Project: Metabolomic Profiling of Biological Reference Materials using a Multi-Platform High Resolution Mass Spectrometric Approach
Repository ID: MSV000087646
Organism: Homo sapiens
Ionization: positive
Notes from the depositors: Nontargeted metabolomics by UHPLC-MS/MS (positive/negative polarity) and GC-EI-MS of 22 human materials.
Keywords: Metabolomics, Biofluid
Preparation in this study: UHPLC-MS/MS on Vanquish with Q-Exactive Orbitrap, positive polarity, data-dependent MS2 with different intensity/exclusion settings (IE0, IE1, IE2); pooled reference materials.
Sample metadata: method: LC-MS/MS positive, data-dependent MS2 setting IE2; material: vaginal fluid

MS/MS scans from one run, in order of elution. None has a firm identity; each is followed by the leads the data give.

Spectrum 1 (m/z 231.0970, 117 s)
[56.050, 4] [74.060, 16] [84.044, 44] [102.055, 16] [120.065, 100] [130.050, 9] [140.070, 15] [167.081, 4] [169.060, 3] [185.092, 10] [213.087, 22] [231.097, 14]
[M+H-H2O]+ of C9H16N2O6; a weak lead is Glu-Thr, CC(O)C(NC(=O)C(N)CCC(=O)O)C(=O)O or something close to it. Class: Carboxylic acids and derivatives. Estimated probability 0.62.
Candidates, with the chance of each: CC(O)C(NC(=O)C1CCC(=O)N1)C(=O)O as [M+H]+ (25%) | Glu-Thr, CC(O)C(NC(=O)C(N)CCC(=O)O)C(=O)O as [M+H-H2O]+ (20%) | gamma-glutamylthreonine, CC(O)C(NC(=O)CCC(N)C(=O)O)C(=O)O as [M+H-H2O]+ (4%) | something else (51%)
Peaks: 231.097 precursor | 213.087 C9H13N2O4+ loss of H2O | 185.092 C8H13N2O3+ loss of CH2O2 | 167.081 C8H11N2O2+ loss of CH2O2 + H2O | 140.070 C7H10NO2+ loss of C2H5NO3 | 130.050 C5H8NO3+ | 120.065 C4H10NO3+ | 102.055 C4H8NO2+ | 84.044 C4H6NO+ | 74.060 C3H8NO+

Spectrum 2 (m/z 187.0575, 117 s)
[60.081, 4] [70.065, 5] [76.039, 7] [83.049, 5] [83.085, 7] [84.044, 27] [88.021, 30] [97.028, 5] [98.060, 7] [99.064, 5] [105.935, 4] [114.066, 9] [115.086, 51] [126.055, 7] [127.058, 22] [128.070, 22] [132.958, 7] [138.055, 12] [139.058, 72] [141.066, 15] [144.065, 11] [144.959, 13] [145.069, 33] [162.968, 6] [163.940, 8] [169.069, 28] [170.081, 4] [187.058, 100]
Best ion formula, uncertain: C6H12NaO5+. This ion alone may not settle the call.

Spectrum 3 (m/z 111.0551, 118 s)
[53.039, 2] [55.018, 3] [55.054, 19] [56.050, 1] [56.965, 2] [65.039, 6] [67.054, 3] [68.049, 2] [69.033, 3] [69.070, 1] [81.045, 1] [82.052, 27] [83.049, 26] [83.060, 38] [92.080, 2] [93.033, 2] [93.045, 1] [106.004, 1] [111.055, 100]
Likely Imidazole-4-acetaldehyde, O=CCc1c[nH]cn1 (C5H6N2O, [M+H]+). Class: Azoles. Estimated probability 0.71.
Candidates for C5H6N2O [M+H]+, with the chance of each: Imidazole-4-acetaldehyde, O=CCc1c[nH]cn1 (71%) | 1,2-dihydropyrazine-2-carbaldehyde, O=CC1C=NC=CN1 (4%) | something else (25%)
Peaks: 111.055 precursor | 83.060 C4H7N2+ loss of CO | 69.033 C4H5O+ loss of CH2N2 | 68.049 C4H6N+ loss of HNCO | 55.054 C4H7+ loss of CN2O | 55.018 C3H3O+ loss of C2H4N2 | 53.039 C4H5+ loss of CH2N2O

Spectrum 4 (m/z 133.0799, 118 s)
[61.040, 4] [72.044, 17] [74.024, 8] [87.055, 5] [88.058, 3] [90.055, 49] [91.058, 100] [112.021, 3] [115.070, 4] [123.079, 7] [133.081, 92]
Ion formula C4H10N3O2+; adduct and structure open. The selected precursor is its M+1 isotope peak.

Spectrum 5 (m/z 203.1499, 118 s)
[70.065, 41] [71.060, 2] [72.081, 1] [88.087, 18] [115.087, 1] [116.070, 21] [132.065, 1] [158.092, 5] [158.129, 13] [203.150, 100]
Tentatively Symmetric dimethylarginine, CN=C(NC)NCCCC(N)C(=O)O (C8H18N4O2, [M+H]+). Class: Carboxylic acids and derivatives. Estimated probability 0.53.
Candidates for C8H18N4O2 [M+H]+, with the chance of each: Symmetric dimethylarginine, CN=C(NC)NCCCC(N)C(=O)O (53%) | N,N-dimethylarginine, [H]N=C(NCCCC(N)C(=O)O)N(C)C (12%) | something else (35%)
Peaks: 203.150 precursor | 158.129 C7H16N3O+ loss of CH3NO | 158.092 C6H12N3O2+ loss of C2H7N | 116.070 C5H10NO2+ loss of C3H9N3 | 88.087 C3H10N3+ | 71.060 C3H7N2+ | 70.065 C4H8N+

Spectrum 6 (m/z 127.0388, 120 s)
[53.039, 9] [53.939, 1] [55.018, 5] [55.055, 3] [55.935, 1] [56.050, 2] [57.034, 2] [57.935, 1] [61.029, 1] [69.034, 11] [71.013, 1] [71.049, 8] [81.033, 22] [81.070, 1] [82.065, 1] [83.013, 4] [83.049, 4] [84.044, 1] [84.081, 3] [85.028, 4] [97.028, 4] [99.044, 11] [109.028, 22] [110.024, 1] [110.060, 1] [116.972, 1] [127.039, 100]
Mass differences fit H2O to 109.028, CO to 99.044, CH2O2 to 81.033, C2H2O3 to 53.039. Small ions: 109.028 C6H5O2+, 99.044 C5H7O2+, 97.028 C5H5O2+, 85.028 C4H5O2+, 83.049 C5H7O+, 83.013 C4H3O2+, 81.033 C5H5O+, 71.049 C4H7O+, 69.034 C4H5O+, 57.034 C3H5O+, 55.055 C4H7+, 55.018 C3H3O+, 53.039 C4H5+.

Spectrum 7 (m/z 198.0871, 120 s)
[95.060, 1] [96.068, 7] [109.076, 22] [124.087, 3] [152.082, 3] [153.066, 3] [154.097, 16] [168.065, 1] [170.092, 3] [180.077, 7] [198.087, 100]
Likely 2-formamido-3-(3-methylimidazol-4-yl)propanoic acid, Cn1cncc1CC(NC=O)C(=O)O (C8H11N3O3, [M+H]+). Class: Carboxylic acids and derivatives. Estimated probability 0.72.
Candidates for C8H11N3O3 [M+H]+, with the chance of each: 2-formamido-3-(3-methylimidazol-4-yl)propanoic acid, Cn1cncc1CC(NC=O)C(=O)O (72%) | something else (28%)
Peaks: 198.087 precursor | 180.077 C8H10N3O2+ loss of H2O | 170.092 C7H12N3O2+ loss of CO | 154.097 C7H12N3O+ loss of CO2 | 153.066 C7H9N2O2+ loss of CH3NO | 152.082 C7H10N3O+ loss of CH2O2 | 124.087 C6H10N3+ loss of C2H2O3 | 109.076 C6H9N2+ loss of C2H3NO3

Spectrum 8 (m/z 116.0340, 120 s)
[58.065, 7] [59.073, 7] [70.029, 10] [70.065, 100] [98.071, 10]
Ion formula C4H6NO3+; adduct and structure open. This ion alone may not settle the call.

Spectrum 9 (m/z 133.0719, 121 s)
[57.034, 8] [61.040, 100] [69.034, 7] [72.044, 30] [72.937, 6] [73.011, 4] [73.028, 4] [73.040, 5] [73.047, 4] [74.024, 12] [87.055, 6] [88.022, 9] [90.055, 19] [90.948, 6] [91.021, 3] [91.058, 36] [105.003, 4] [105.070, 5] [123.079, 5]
Best ion formula, uncertain: C3H9N4O2+. Estimated probability 0.63.
Candidates for C3H8N4O2 [M+H]+, with the chance of each: N-methyl-N-[[methyl(nitroso)amino]methyl]nitrous amide, CN(CN(C)N=O)N=O (11%) | something else (89%)
Peaks: 74.024 C2H4NO2+ loss of CH5N3 | 73.040 C2H5N2O+ loss of CH4N2O

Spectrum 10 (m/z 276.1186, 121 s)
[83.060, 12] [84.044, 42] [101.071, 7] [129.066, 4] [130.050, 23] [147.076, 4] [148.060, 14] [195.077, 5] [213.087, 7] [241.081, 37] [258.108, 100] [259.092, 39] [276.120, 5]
[M+H]+ of C10H17N3O6; a weak lead is Gln-Glu, NC(=O)CCC(N)C(=O)NC(CCC(=O)O)C(=O)O or something close to it. Class: Carboxylic acids and derivatives. Estimated probability 0.54.
Candidates for C10H17N3O6 [M+H]+, with the chance of each: Gln-Glu, NC(=O)CCC(N)C(=O)NC(CCC(=O)O)C(=O)O (54%) | something else (46%)
Peaks: 276.120 precursor | 259.092 C10H15N2O6+ loss of NH3 | 258.108 C10H16N3O5+ loss of H2O | 241.081 C10H13N2O5+ loss of H2O + NH3 | 213.087 C9H13N2O4+ loss of CH5NO2 | 195.077 C9H11N2O3+ loss of CH7NO3 | 148.060 C5H10NO4+ | 130.050 C5H8NO3+ | 129.066 C5H9N2O2+ | 101.071 C4H9N2O+ | 84.044 C4H6NO+ | 83.060 C4H7N2+

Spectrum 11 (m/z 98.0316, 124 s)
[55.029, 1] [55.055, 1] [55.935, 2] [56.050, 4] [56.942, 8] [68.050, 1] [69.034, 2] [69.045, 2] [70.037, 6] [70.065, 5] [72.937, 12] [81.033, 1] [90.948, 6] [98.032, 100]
Mass differences fit CO to 70.037.

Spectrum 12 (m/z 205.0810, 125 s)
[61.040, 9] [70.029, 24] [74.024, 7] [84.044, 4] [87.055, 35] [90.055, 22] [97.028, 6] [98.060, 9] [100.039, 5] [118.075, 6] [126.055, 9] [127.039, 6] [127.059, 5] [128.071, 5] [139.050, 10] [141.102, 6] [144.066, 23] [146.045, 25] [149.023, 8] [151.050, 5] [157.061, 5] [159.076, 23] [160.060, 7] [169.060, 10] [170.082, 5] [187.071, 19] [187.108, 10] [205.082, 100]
Best ion formula, uncertain: C7H13N2O5+. Estimated probability 0.89.
Candidates for C7H14N2O6 [M+H-H2O]+, with the chance of each: Antibiotic SF 1933, NC(=O)NC(C=O)C(O)C(O)C(O)CO (10%) | something else (90%)
Peaks: 205.082 precursor | 187.071 C7H11N2O4+ loss of H2O | 169.060 C7H9N2O3+ loss of 2 H2O | 160.060 C6H10NO4+ loss of CH3NO | 159.076 C6H11N2O3+ loss of CH2O2 | 157.061 C6H9N2O3+ loss of CH4O2 | 151.050 C7H7N2O2+ loss of 3 H2O | 146.045 C5H8NO4+ loss of C2H5NO | 144.066 C6H10NO3+ loss of CH3NO2 | 139.050 C6H7N2O2+ loss of CH6O3 | 128.071 C6H10NO2+ loss of CH3NO3 | 127.039 C6H7O3+ loss of CH6N2O2 | 126.055 C6H8NO2+ loss of CH5NO3 | 100.039 C4H6NO2+ | 98.060 C5H8NO+ | 97.028 C5H5O2+ | 90.055 C3H8NO2+ | 87.055 C3H7N2O+ | 84.044 C4H6NO+ | 74.024 C2H4NO2+ | 70.029 C3H4NO+

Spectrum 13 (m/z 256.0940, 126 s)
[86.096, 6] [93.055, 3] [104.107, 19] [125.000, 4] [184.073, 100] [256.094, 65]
Best ion formula, uncertain: C8H19NO6P+. Estimated probability 0.74.
Candidates, with the chance of each: C[N+](C)(C)CCOP(=O)([O-])OCC(=O)CO as [M+H]+ (in silico) (11%) | C[N+](C)(C)CCOP(=O)(O)OCCOC=O as [M+H]+ (3%) | something else (86%)
Peaks: 256.094 precursor | 184.073 C5H15NO4P+ loss of C3H4O2 | 104.107 C5H14NO+ | 86.096 C5H12N+

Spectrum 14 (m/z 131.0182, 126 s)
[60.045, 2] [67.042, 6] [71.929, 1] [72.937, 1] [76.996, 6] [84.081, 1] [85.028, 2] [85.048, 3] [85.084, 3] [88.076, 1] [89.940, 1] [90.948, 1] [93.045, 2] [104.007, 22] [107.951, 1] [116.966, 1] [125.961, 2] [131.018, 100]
Mass differences fit HCN to 104.007. Small ions: 60.045 C2H6NO+.

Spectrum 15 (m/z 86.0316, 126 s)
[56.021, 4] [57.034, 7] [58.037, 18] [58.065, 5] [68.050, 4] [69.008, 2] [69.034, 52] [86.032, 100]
Mass differences fit CO to 58.037.

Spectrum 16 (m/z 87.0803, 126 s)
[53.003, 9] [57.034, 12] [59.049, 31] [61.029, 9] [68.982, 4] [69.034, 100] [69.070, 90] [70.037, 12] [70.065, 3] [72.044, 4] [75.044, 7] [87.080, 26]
Likely formula C5H10O ([M+H]+, ion C5H11O+). Class: Organooxygen compounds. A better scan would help confirm this. Estimated probability 0.92.
Candidates for C5H10O [M+H]+, with the chance of each: Cyclopentanol, OC1CCCC1 (31%) | 2-methyl-3-buten-2-ol, C=CC(C)(C)O (5%) | something else (64%)
Peaks: 87.080 precursor | 69.070 C5H9+ loss of H2O | 59.049 C3H7O+ loss of C2H4 | 57.034 C3H5O+ loss of C2H6

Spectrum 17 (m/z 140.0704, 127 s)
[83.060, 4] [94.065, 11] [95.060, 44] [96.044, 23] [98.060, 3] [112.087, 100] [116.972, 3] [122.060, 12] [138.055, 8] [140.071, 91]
Likely formula C7H9NO2 ([M+H]+, ion C7H10NO2+).

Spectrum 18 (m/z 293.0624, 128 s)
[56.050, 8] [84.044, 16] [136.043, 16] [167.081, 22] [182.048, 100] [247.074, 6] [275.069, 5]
Ion formula C12H14NaO7+; adduct and structure open. This ion alone may not settle the call. Much of the strong signal is not assigned to this ion.

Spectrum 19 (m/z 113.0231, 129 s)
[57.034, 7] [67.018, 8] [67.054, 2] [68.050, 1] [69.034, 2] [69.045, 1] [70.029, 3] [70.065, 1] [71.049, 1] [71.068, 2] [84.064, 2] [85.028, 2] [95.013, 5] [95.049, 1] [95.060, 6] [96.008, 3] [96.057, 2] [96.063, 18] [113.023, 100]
Likely formula C5H4O3 ([M+H]+, ion C5H5O3+).
